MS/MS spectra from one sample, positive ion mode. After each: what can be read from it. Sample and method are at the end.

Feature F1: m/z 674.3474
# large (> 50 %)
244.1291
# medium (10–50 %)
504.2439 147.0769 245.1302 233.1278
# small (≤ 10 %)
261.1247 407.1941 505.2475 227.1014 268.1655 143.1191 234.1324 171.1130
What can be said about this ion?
Tentatively CC(N)C(=O)NC(C(=O)N1CCCC1C(=O)NC(Cc1ccc(O)cc1)C(=O)N1CCCC1C(=O)NC(CCC(N)=O)C(=O)O)C(C)C or a related isomer (C32H47N7O9, [M+H]+). Confidence 0.51. RT 3.2 min.
Structure candidates for C32H47N7O9 [M+H]+, most likely first: CC(N)C(=O)NC(C(=O)N1CCCC1C(=O)NC(Cc1ccc(O)cc1)C(=O)N1CCCC1C(=O)NC(CCC(N)=O)C(=O)O)C(C)C 51%; other 49%
Peak assignments: 147.0769: C5H11N2O3+; 261.1247: C14H17N2O3+; 407.1941: C19H27N4O6+; 504.2439: C19H34N7O9+

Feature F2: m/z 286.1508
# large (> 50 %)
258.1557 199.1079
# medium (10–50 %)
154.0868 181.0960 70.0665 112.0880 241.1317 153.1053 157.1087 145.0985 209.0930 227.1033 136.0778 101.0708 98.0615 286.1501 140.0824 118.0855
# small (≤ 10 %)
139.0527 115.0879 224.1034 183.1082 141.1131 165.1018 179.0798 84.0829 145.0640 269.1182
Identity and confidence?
Ion formula C11H20N5O4+; adduct and structure open. Confidence 0.97. RT 0.4 min.
Structure candidates for C11H19N5O4 [M+H]+, most likely first: cyclo(L-arginyl-glutamyl), N=C(N)NCCCC1NC(=O)C(CCC(=O)O)NC1=O 26%; other 74%
Peak assignments: 70.0665: C4H8N+; 98.0615: C5H8NO+; 101.0708: C4H9N2O+; 112.0880: C5H10N3+; 115.0879: C5H11N2O+; 140.0824: C6H10N3O+; 145.0985: C6H13N2O2+; 154.0868: C8H12NO2+; 157.1087: C6H13N4O+; 181.0960: C7H11N5O+•; 199.1079: C9H15N2O3+; 209.0930: C10H13N2O3+; 224.1034: C10H14N3O3+; 227.1033: C10H15N2O4+; 241.1317: C10H17N4O3+; 286.1501: C11H20N5O4+ (precursor)

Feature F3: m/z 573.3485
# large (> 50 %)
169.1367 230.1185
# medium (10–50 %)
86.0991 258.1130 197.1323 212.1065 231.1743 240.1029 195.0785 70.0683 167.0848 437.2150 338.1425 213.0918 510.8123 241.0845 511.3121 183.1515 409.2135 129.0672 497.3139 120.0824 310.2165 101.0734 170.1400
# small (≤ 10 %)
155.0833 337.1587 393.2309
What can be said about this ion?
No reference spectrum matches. No formula scored well. Low-mass fragments fit 120.0824 C8H10N+. RT 4.8 min.

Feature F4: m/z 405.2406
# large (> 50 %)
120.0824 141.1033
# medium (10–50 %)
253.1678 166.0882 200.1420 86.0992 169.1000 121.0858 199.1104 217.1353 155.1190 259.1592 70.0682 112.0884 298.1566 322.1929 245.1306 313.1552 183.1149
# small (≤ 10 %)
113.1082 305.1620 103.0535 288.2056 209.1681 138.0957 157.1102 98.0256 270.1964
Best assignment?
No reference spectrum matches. No formula scored well. Low-mass fragments fit 155.1190 C8H15N2O+, 141.1033 C7H13N2O+, 120.0824 C8H10N+, 113.1082 C6H13N2+. Often a marker: 120.0824 (phenylalanine immonium); isomers are possible. RT 4.5 min.

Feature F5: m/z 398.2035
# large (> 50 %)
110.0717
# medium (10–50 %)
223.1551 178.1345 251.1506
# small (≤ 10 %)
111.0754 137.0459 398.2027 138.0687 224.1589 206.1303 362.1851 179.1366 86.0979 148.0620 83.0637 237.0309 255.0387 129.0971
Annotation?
Tentatively CCC(C)C(NC(=O)C(N)Cc1cnc[nH]1)C(=O)NC(CCC(=O)O)C(=O)O or a related isomer (C17H27N5O6, [M+H]+). Class: Polypeptides. Confidence 0.52. RT 0.3 min.
Structure candidates for C17H27N5O6 [M+H]+, most likely first: CCC(C)C(NC(=O)C(N)Cc1cnc[nH]1)C(=O)NC(CCC(=O)O)C(=O)O 40%; CC(C)CC(NC(=O)C(N)Cc1cnc[nH]1)C(=O)NC(CCC(=O)O)C(=O)O 8%; other 52%
Peak assignments: 110.0717: C5H8N3+; 178.1345: C10H16N3+; 206.1303: C11H16N3O+; 362.1851: C17H24N5O4+; 398.2027: C17H28N5O6+ (precursor)

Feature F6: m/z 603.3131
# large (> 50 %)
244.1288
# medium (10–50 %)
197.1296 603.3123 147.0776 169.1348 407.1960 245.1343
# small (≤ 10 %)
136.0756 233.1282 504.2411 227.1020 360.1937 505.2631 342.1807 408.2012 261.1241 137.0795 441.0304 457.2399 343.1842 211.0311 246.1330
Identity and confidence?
Likely CC(C)C(N)C(=O)N1CCCC1C(=O)NC(Cc1ccc(O)cc1)C(=O)N1CCCC1C(=O)NC(CCC(N)=O)C(=O)O or a close isomer (C29H42N6O8, [M+H]+). Confidence 0.77. RT 2.9 min.
Structure candidates for C29H42N6O8 [M+H]+, most likely first: CC(C)C(N)C(=O)N1CCCC1C(=O)NC(Cc1ccc(O)cc1)C(=O)N1CCCC1C(=O)NC(CCC(N)=O)C(=O)O 77%; other 23%
Peak assignments: 136.0756: C8H10NO+; 147.0776: C5H11N2O3+; 169.1348: C9H17N2O+; 197.1296: C10H17N2O2+; 244.1288: C8H16N6O3+•; 360.1937: C19H26N3O4+; 603.3123: C29H43N6O8+ (precursor)

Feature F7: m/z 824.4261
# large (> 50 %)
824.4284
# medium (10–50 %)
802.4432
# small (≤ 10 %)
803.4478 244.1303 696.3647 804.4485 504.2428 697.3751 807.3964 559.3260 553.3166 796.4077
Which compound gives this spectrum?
Ion formula C38H59N9NaO10+; adduct and structure open. Another ion of the same compound would help confirm this. RT 2.8 min.

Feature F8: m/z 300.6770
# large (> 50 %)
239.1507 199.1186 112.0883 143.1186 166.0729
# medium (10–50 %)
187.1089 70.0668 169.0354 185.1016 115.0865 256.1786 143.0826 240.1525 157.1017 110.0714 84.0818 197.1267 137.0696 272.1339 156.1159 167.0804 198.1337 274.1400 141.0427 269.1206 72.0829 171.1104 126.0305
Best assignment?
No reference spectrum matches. No formula scored well. Low-mass fragments fit 84.0818 C5H10N+. Often a marker: 84.0818 (lysine or pipecolate immonium); isomers are possible. RT 0.4 min.

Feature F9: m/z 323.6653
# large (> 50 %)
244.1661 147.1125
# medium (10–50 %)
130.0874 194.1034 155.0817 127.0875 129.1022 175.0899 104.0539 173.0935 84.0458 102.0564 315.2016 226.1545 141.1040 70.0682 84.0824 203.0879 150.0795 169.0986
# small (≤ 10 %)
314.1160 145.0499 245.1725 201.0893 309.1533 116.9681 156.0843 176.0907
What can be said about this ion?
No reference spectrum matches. No formula scored well. Low-mass fragments fit 102.0564 C4H8NO2+, 84.0458 C4H6NO+. Often a marker: 84.0458 (glutamate or glutamine fragment); isomers are possible. RT 0.5 min.

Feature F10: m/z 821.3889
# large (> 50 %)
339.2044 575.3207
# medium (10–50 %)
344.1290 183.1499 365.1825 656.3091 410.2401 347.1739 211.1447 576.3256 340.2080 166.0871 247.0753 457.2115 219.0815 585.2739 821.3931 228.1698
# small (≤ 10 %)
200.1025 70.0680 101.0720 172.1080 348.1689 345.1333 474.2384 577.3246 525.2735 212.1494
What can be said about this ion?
Likely formula C37H56N8O11S ([M+H]+, ion C37H57N8O11S+). Confidence 0.90. RT 4.2 min.
Structure candidates for C37H56N8O11S [M+H]+, most likely first: CCC(C)C(NC(=O)C1CCCN1C(=O)C(CCSC)NC(=O)C(N)CC(=O)O)C(=O)NC(CCC(N)=O)C(=O)NC(C)C(=O)NC(Cc1ccccc1)C(=O)O 21%; CCC(C)C(NC(=O)C1CCCN1C(=O)C(CC(=O)O)NC(=O)C(N)CCSC)C(=O)NC(CCC(N)=O)C(=O)NC(C)C(=O)NC(Cc1ccccc1)C(=O)O (in silico) 7%; other 72%
Peak assignments: 101.0720: C4H9N2O+; 172.1080: C7H14N3O2+; 821.3931: C37H57N8O11S+ (precursor)

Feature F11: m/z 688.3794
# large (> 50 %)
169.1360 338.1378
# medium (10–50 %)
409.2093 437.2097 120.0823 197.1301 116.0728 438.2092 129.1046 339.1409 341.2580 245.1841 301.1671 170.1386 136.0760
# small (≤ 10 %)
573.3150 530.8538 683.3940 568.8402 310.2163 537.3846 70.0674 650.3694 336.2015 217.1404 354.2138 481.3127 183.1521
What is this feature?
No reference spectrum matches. No formula scored well. Low-mass fragments fit 120.0823 C8H10N+. Often a marker: 120.0823 (phenylalanine immonium); isomers are possible. RT 4.5 min.

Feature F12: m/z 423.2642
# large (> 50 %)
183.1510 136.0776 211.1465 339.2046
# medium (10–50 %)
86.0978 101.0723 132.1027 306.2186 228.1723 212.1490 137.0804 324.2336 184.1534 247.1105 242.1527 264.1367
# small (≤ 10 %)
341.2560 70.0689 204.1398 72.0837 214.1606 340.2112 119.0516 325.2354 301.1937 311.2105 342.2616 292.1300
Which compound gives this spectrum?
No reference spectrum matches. No formula scored well. Low-mass fragments fit 101.0723 C4H9N2O+, 86.0978 C5H12N+. Often a marker: 86.0978 (leucine or isoleucine immonium); isomers are possible. RT 4.5 min.

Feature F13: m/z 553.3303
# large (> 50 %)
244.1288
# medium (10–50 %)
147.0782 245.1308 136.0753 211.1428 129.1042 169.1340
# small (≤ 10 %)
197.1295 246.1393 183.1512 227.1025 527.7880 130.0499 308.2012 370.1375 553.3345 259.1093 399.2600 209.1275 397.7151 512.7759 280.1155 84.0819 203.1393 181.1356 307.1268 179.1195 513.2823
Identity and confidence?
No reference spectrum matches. No formula scored well. Low-mass fragments fit 130.0499 C5H8NO3+, 84.0819 C5H10N+. RT 3.3 min.

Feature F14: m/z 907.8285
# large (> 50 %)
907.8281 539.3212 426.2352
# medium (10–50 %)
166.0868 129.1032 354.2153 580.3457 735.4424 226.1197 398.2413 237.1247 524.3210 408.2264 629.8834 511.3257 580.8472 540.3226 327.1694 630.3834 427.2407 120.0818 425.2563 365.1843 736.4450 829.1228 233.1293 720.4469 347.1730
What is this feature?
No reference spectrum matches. No formula scored well. Low-mass fragments fit 129.1032 C6H13N2O+, 120.0818 C8H10N+. Often a marker: 120.0818 (phenylalanine immonium); isomers are possible. RT 4.2 min.

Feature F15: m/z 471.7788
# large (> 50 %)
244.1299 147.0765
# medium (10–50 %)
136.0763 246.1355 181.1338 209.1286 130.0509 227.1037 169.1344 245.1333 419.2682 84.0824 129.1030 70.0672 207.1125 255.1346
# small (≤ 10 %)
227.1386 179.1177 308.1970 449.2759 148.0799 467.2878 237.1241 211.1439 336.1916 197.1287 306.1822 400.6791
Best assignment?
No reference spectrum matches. No formula scored well. Low-mass fragments fit 147.0765 C5H11N2O3+, 130.0509 C5H8NO3+. RT 3.4 min.

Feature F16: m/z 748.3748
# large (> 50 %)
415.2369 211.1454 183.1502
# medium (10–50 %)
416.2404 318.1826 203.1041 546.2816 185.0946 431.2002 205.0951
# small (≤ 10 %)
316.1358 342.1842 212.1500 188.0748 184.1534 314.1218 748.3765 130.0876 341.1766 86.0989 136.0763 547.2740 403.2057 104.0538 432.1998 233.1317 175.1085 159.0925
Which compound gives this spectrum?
Tentatively CSCCC(NC(=O)C(NC(=O)C(N)C(C)O)C(C)O)C(=O)N1CCCC1C(=O)NC(CC(C)C)C(=O)NC(Cc1c[nH]c2ccccc12)C(=O)O or a related isomer (C35H53N7O9S, [M+H]+). Confidence 0.56. RT 4.4 min.
Structure candidates for C35H53N7O9S [M+H]+, most likely first: CSCCC(NC(=O)C(NC(=O)C(N)C(C)O)C(C)O)C(=O)N1CCCC1C(=O)NC(CC(C)C)C(=O)NC(Cc1c[nH]c2ccccc12)C(=O)O 56%; CCC(C)C(NC(=O)C1CCCN1C(=O)C(CCSC)NC(=O)C(NC(=O)C(N)C(C)O)C(C)O)C(=O)NC(Cc1c[nH]c2ccccc12)C(=O)O (in silico) 5%; other 39%
Peak assignments: 104.0538: C4H10NS+; 130.0876: C6H12NO2+; 136.0763: C8H10NO+; 159.0925: C10H11N2+; 175.1085: C7H15N2O3+; 185.0946: C11H11N3+•; 188.0748: C8H14NO2S+; 205.0951: C6H13N4O4+; 211.1454: C11H19N2O2+; 318.1826: C17H24N3O3+; 748.3765: C35H54N7O9S+ (precursor)

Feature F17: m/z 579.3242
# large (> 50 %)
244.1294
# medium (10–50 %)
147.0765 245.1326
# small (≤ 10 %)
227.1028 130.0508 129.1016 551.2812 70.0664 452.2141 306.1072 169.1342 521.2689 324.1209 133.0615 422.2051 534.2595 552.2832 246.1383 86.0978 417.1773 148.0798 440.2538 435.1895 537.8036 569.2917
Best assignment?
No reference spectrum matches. No formula scored well. Low-mass fragments fit 147.0765 C5H11N2O3+, 130.0508 C5H8NO3+. RT 3.5 min.

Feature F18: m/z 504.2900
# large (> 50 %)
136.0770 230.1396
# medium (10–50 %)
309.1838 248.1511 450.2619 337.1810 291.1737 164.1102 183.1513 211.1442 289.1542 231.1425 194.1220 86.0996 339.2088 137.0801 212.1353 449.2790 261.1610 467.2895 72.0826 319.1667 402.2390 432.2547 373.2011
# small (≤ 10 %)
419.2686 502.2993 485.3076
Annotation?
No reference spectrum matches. No formula scored well. Mass differences fit 3 H2O to 450.2619. Low-mass fragments fit 136.0770 C8H10NO+. Often a marker: 136.0770 (tyrosine immonium); isomers are possible. RT 4.4 min.

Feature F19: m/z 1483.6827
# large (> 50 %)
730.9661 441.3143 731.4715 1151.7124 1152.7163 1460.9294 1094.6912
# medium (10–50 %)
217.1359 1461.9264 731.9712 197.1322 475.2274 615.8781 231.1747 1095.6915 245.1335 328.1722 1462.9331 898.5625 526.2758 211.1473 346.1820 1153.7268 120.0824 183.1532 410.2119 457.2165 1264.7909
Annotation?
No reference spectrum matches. No formula scored well. Low-mass fragments fit 120.0824 C8H10N+. Often a marker: 120.0824 (phenylalanine immonium); isomers are possible. RT 5.4 min.

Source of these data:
Source given for the study: food metagenome
Mass spectrometer: maXis
Study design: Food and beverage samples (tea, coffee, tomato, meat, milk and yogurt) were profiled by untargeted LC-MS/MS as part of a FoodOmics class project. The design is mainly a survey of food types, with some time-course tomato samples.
This injection: material: yogurt; method: C18 reversed-phase UHPLC, maXis Impact, positive mode; extract: ethanol
Dataset: Sytem wide MS class 2018 FoodOmics - Full
MassIVE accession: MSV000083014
